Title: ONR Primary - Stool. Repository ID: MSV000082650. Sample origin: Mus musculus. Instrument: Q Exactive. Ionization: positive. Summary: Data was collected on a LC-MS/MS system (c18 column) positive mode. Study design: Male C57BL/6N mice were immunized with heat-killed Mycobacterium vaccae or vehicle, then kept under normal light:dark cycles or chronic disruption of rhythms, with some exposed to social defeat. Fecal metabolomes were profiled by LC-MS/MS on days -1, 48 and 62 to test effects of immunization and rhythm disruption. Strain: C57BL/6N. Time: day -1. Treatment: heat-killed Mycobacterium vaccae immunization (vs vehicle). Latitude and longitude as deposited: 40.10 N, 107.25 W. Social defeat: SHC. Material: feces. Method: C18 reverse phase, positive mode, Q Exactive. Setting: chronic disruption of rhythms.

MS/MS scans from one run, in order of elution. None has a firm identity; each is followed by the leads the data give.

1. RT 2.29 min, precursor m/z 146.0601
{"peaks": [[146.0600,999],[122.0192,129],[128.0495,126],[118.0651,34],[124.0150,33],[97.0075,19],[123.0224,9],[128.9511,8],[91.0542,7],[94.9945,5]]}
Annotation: Ion formula C9H8NO+; adduct and structure open.

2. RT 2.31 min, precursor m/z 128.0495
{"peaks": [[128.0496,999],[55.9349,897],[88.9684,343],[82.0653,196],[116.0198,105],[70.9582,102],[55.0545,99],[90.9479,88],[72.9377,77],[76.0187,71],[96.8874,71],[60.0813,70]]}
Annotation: Ion formula C9H6N+; adduct and structure open. This ion alone may not settle the call. Much of the strong signal is not assigned to this ion.

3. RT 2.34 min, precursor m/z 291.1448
{"peaks": [[70.0654,999,"C4H8N+"],[112.0869,490,"C5H10N3+"],[291.1438,118,"precursor"]]}
Annotation: Tentative composition C14H19N4O3+. A better scan would help confirm this. Confidence 0.70.

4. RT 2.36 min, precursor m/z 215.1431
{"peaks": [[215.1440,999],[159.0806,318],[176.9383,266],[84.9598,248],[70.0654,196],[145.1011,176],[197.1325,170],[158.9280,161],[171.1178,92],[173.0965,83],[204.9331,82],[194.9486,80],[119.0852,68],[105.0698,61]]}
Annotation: Neutral losses: H2O to 197.1325, C3H6 to 173.0965, C4H8 to 159.0806. By mass alone: 145.1011 C11H13+, 119.0852 C9H11+, 105.0698 C8H9+. No formula scored well. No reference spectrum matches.

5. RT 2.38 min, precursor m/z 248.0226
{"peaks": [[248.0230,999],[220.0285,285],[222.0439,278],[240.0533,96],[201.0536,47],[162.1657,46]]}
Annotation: Reads as metal adduct ion. Confidence 0.59.

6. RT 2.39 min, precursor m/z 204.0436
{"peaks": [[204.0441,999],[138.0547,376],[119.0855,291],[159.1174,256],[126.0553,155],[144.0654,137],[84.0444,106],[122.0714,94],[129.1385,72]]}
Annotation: By mass alone: 144.0654 C6H10NO3+, 126.0553 C6H8NO2+, 122.0714 C6H8N3+, 84.0444 C4H6NO+. No formula scored well. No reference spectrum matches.

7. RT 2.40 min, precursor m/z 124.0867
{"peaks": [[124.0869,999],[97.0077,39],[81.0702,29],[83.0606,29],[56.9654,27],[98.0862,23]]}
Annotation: Ion formula C6H10N3+; adduct and structure open.

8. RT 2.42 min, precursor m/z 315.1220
{"peaks": [[123.0440,999,"C7H7O2+"],[297.1115,473,"C18H17O4+ loss of H2O"],[114.0662,439],[137.0599,230,"C8H9O2+"],[175.0754,114,"C11H11O2+"],[279.1019,78,"C18H15O3+ loss of 2 H2O"],[149.0605,75,"C9H9O2+"],[177.0550,67,"C10H9O3+"],[304.9083,61],[161.0591,60,"C10H9O2+"],[113.8479,59]]}
Annotation: Tentative composition C18H19O5+. This ion alone may not settle the call. Confidence 0.85.
